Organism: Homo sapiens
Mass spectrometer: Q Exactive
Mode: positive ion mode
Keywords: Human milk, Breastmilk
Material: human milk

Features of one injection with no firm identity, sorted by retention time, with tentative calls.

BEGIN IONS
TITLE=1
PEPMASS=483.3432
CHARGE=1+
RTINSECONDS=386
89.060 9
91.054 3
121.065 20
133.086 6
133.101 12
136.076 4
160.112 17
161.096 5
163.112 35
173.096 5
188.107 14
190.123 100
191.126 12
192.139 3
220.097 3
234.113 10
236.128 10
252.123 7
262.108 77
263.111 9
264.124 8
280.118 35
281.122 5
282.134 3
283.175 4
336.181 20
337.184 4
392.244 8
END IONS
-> Fragments with one fitting formula: 163.112 C11H15O+, 160.112 C11H14N+, 133.101 C10H13+, 133.086 C6H13O3+, 121.065 C8H9O+, 89.060 C4H9O2+. Candidate ion formulas, none certain: C26H47N2O6+ 0.25.

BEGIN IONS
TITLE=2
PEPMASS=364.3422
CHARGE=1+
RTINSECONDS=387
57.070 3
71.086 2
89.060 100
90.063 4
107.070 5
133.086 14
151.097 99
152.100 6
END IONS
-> [M+NH4]+ of C20H42O4; a weak lead is 2-[2-(2-tetradecoxyethoxy)ethoxy]ethanol, CCCCCCCCCCCCCCOCCOCCOCCO or something close to it. Class: Organooxygen compounds. Estimated probability 0.60.
Peak assignments: m/z 107.070 C4H11O3+; m/z 151.097 C6H15O4+
Candidates for C20H42O4 [M+NH4]+, with the chance of each: 2-[2-(2-tetradecoxyethoxy)ethoxy]ethanol, CCCCCCCCCCCCCCOCCOCCOCCO 60%; something else 40%

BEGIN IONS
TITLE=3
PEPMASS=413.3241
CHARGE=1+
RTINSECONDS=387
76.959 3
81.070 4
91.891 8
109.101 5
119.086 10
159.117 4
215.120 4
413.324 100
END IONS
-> [M+Na]+ of C22H46O5; a weak lead is 2-[2-[2-(2-tetradecoxyethoxy)ethoxy]ethoxy]ethanol, CCCCCCCCCCCCCCOCCOCCOCCOCCO or something close to it. Class: Organooxygen compounds. This ion alone may not settle the call. Estimated probability 0.67.
Peak assignments: m/z 81.070 C6H9+; m/z 109.101 C8H13+; m/z 119.086 C9H11+; m/z 159.117 C12H15+; m/z 413.324 C22H46NaO5+ precursor

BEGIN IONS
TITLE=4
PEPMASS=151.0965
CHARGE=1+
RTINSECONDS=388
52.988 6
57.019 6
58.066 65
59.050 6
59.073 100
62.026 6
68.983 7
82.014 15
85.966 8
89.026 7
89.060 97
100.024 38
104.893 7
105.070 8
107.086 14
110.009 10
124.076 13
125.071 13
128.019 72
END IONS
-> Ion formula probably C6H15O4+. Much of the strong signal is not assigned to this ion.

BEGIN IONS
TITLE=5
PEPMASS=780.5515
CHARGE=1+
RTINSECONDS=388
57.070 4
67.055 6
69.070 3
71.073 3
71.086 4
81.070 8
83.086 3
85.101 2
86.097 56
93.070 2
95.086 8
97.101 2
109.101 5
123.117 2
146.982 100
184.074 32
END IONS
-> Ion formula probably C44H79NO8P+. Much of the strong signal is not assigned to this ion.

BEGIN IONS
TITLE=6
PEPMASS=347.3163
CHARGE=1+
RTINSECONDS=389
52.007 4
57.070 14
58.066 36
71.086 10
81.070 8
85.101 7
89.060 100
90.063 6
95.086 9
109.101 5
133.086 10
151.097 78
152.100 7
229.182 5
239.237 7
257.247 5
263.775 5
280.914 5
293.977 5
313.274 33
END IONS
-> [M+H]+ of C20H42O4; a weak lead is 2-[2-(2-tetradecoxyethoxy)ethoxy]ethanol, CCCCCCCCCCCCCCOCCOCCOCCO or something close to it. Class: Organooxygen compounds. Estimated probability 0.62.
Peak assignments: m/z 57.070 C4H9+; m/z 71.086 C5H11+; m/z 81.070 C6H9+; m/z 85.101 C6H13+; m/z 95.086 C7H11+; m/z 109.101 C8H13+; m/z 151.097 C6H15O4+ (loss of C14H28); m/z 257.247 C16H33O2+ (loss of C4H10O2); m/z 313.274 C19H37O3+ (loss of CH6O)
Candidates for C20H42O4 [M+H]+, with the chance of each: 2-[2-(2-tetradecoxyethoxy)ethoxy]ethanol, CCCCCCCCCCCCCCOCCOCCOCCO 62%; something else 38%

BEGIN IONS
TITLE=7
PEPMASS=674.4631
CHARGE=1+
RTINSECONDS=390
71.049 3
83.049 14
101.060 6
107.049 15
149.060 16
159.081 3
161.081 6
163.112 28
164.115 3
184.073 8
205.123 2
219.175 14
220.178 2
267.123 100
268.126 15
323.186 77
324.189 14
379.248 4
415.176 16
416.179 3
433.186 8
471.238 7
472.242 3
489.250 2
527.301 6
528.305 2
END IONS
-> Likely CC(C)(C)c1cc(CCC(=O)OCC(CO)(CO)COC(=O)CCc2cc(C(C)(C)C)c(O)c(C(C)(C)C)c2)cc(C(C)(C)C)c1O (C39H60O8, [M+NH4]+). Class: Benzene and substituted derivatives. Estimated probability 0.75.
Peak assignments: m/z 83.049 C5H7O+; m/z 101.060 C5H9O2+; m/z 107.049 C7H7O+ hydroxybenzyl; m/z 149.060 C9H9O2+; m/z 161.081 C7H13O4+; m/z 163.112 C11H15O+; m/z 219.175 C15H23O+ (piece *Cc1cc(C(C)(C)C)c(O)c(C(C)(C)C)c1); m/z 267.123 C14H19O5+; m/z 323.186 C18H27O5+; m/z 433.186 C23H29O8+
Candidates for C39H60O8 [M+NH4]+, with the chance of each: CC(C)(C)c1cc(CCC(=O)OCC(CO)(CO)COC(=O)CCc2cc(C(C)(C)C)c(O)c(C(C)(C)C)c2)cc(C(C)(C)C)c1O 75%; something else 25%

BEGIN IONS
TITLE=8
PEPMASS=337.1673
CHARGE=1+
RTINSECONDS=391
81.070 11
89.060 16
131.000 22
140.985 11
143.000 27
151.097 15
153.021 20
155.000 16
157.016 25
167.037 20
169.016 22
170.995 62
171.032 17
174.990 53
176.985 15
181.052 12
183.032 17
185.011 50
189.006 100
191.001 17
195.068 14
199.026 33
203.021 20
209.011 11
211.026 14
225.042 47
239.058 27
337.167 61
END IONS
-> Likely metal adduct ion. Estimated probability 0.88.

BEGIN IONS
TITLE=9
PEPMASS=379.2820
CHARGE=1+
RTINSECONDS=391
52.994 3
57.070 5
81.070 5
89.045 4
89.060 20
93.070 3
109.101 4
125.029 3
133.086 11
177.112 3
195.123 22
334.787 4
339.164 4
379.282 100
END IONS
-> C21H40NaO4+; most likely C21H40O4 as [M+Na]+. No structure assigned. Estimated probability 0.94.
Peak assignments: m/z 57.070 C4H9+; m/z 81.070 C6H9+; m/z 93.070 C7H9+; m/z 109.101 C8H13+; m/z 379.282 C21H40NaO4+ precursor

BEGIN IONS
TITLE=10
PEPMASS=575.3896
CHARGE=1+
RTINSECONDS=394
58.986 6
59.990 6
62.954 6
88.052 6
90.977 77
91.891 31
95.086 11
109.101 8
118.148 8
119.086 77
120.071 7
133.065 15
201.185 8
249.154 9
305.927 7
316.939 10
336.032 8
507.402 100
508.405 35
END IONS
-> Fragments with one fitting formula: 119.086 C9H11+, 109.101 C8H13+, 95.086 C7H11+.

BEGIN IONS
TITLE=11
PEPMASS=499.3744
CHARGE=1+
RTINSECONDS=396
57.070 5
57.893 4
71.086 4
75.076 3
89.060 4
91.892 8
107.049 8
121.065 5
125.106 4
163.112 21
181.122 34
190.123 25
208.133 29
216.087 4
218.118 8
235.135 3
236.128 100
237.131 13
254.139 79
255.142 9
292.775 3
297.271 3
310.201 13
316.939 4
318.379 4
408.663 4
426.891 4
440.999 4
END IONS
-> Ion formula probably C27H51N2O6+. Estimated probability 0.61.
Peak assignments: m/z 57.070 C4H9+; m/z 71.086 C5H11+; m/z 107.049 C7H7O+; m/z 121.065 C8H9O+; m/z 163.112 C11H15O+; m/z 181.122 C11H17O2+; m/z 190.123 C12H16NO+; m/z 208.133 C12H18NO2+; m/z 216.087 C9H14NO5+; m/z 218.118 C13H16NO2+; m/z 236.128 C13H18NO3+; m/z 254.139 C13H20NO4+; m/z 310.201 C17H28NO4+ (loss of C10H23NO2)

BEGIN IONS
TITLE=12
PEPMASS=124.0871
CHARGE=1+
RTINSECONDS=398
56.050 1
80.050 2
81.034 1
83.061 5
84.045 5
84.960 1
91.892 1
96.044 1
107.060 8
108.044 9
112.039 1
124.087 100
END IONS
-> Composition C6H10N3+; not identified further.

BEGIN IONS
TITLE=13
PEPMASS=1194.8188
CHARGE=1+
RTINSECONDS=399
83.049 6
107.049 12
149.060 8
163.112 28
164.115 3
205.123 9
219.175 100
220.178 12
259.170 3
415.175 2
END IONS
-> Likely Antioxidant 1010, CC(C)(C)c1cc(CCC(=O)OCC(COC(=O)CCc2cc(C(C)(C)C)c(O)c(C(C)(C)C)c2)(COC(=O)CCc2cc(C(C)(C)C)c(O)c(C(C)(C)C)c2)COC(=O)CCc2cc(C(C)(C)C)c(O)c(C(C)(C)C)c2)cc(C(C)(C)C)c1O (C73H108O12, [M+NH4]+). Estimated probability 0.73.
Peak assignments: m/z 83.049 C5H7O+; m/z 107.049 C7H7O+ hydroxybenzyl; m/z 149.060 C9H9O2+; m/z 163.112 C11H15O+; m/z 205.123 C13H17O2+; m/z 219.175 C15H23O+ (piece *Cc1cc(C(C)(C)C)c(O)c(C(C)(C)C)c1)
Candidates for C73H108O12 [M+NH4]+, with the chance of each: Antioxidant 1010, CC(C)(C)c1cc(CCC(=O)OCC(COC(=O)CCc2cc(C(C)(C)C)c(O)c(C(C)(C)C)c2)(COC(=O)CCc2cc(C(C)(C)C)c(O)c(C(C)(C)C)c2)COC(=O)CCc2cc(C(C)(C)C)c(O)c(C(C)(C)C)c2)cc(C(C)(C)C)c1O 73%; something else 27%

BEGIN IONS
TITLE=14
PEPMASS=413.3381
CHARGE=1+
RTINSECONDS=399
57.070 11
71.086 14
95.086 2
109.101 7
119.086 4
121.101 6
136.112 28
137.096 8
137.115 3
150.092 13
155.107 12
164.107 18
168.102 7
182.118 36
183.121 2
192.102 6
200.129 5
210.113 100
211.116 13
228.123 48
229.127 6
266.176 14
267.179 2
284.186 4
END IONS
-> Ion formula probably C23H45N2O4+. Estimated probability 0.78.
Peak assignments: m/z 57.070 C4H9+; m/z 71.086 C5H11+; m/z 109.101 C8H13+; m/z 119.086 C9H11+; m/z 121.101 C9H13+; m/z 136.112 C9H14N+; m/z 137.096 C9H13O+; m/z 150.092 C9H12NO+; m/z 155.107 C9H15O2+; m/z 164.107 C10H14NO+; m/z 168.102 C9H14NO2+; m/z 182.118 C10H16NO2+; m/z 192.102 C11H14NO2+; m/z 200.129 C10H18NO3+; m/z 210.113 C11H16NO3+; m/z 228.123 C11H18NO4+ (loss of C12H27N)

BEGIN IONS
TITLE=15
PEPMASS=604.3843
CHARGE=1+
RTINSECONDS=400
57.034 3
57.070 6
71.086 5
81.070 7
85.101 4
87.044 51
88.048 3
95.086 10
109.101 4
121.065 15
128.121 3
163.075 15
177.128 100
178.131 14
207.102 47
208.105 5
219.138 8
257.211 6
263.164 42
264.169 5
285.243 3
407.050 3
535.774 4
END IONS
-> Likely Cc1cc(CCC(=O)OCCOCCOCCOC(=O)CCc2cc(C)c(O)c(C(C)(C)C)c2)cc(C(C)(C)C)c1O (C34H50O8, [M+NH4]+). Class: Benzene and substituted derivatives. Estimated probability 0.84.
Peak assignments: m/z 57.070 C4H9+ (piece *C(C)(C)C); m/z 71.086 C5H11+; m/z 81.070 C6H9+; m/z 87.044 C4H7O2+; m/z 95.086 C7H11+; m/z 109.101 C8H13+; m/z 121.065 C8H9O+; m/z 163.075 C10H11O2+; m/z 177.128 C12H17O+ (piece *Cc1cc(C)c(O)c(C(C)(C)C)c1); m/z 207.102 C12H15O3+; m/z 219.138 C14H19O2+ (piece *C(=O)CCc1cc(C)c(O)c(C(C)(C)C)c1); m/z 257.211 C15H29O3+; m/z 263.164 C16H23O3+ (piece *CCOC(=O)CCc1cc(C)c(O)c(C(C)(C)C)c1)
Candidates for C34H50O8 [M+NH4]+, with the chance of each: Cc1cc(CCC(=O)OCCOCCOCCOC(=O)CCc2cc(C)c(O)c(C(C)(C)C)c2)cc(C(C)(C)C)c1O 84%; something else 16%

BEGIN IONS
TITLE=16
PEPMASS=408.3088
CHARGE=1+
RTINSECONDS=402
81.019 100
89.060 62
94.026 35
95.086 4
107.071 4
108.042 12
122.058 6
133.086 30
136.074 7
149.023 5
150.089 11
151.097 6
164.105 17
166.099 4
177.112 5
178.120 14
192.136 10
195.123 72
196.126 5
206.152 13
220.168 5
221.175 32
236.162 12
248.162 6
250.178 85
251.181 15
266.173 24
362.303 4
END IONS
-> Ion formula probably C22H43NNaO4+. Estimated probability 0.67.
Peak assignments: m/z 81.019 CH5O4+; m/z 94.026 C3H5NNaO+; m/z 95.086 C7H11+; m/z 107.071 C4H11O3+; m/z 108.042 C4H7NNaO+; m/z 122.058 C5H9NNaO+; m/z 136.074 C6H11NNaO+; m/z 150.089 C7H13NNaO+; m/z 151.097 C6H15O4+; m/z 164.105 C8H15NNaO+; m/z 178.120 C9H17NNaO+; m/z 192.136 C10H19NNaO+; m/z 206.152 C11H21NNaO+; m/z 220.168 C12H23NNaO+ (loss of C10H20O3); m/z 221.175 C11H25O4+ (loss of C11H18NNa); m/z 236.162 C12H23NNaO2+ (loss of C10H20O2); m/z 248.162 C13H23NNaO2+ (loss of C9H20O2); m/z 250.178 C13H25NNaO2+ (loss of C9H18O2); m/z 266.173 C13H25NNaO3+ (loss of C9H18O)

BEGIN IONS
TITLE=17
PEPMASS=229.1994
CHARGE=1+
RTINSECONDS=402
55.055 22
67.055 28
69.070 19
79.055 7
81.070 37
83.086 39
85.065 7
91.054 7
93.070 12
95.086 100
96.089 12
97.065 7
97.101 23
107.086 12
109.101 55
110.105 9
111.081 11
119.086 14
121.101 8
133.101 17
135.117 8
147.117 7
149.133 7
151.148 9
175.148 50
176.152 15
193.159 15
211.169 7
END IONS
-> Composition C13H26NO2+; not identified further. Class: Fatty Acyls. The selected precursor is its M+1 isotope peak. Estimated probability 0.98.

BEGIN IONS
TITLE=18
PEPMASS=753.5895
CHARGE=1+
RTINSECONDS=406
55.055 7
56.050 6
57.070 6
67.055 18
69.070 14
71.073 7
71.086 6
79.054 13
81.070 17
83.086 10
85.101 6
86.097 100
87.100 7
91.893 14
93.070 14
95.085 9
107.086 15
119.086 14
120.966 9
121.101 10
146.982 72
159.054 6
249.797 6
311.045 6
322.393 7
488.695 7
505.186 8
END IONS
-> Tentatively the lipid SM 36:1;O2 (C41H83N2O6P, [M+Na]+). Estimated probability 0.52.
Peak assignments: m/z 55.055 C4H7+; m/z 56.050 C3H6N+; m/z 57.070 C4H9+; m/z 67.055 C5H7+; m/z 69.070 C5H9+; m/z 71.086 C5H11+; m/z 79.054 C6H7+; m/z 81.070 C6H9+; m/z 83.086 C6H11+; m/z 85.101 C6H13+; m/z 86.097 C5H12N+; m/z 93.070 C7H9+; m/z 95.085 C7H11+; m/z 107.086 C8H11+; m/z 119.086 C9H11+; m/z 121.101 C9H13+; m/z 146.982 C2H5NaO4P+

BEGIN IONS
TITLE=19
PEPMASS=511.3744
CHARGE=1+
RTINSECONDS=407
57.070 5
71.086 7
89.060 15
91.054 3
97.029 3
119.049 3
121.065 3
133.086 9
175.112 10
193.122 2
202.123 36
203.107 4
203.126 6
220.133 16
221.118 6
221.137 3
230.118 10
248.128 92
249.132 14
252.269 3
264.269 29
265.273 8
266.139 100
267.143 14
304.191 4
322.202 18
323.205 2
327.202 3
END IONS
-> Fragments with one fitting formula: 133.086 C6H13O3+, 89.060 C4H9O2+, 71.086 C5H11+, 57.070 C4H9+. Candidate ion formulas, none certain: C28H51N2O6+ 0.47.
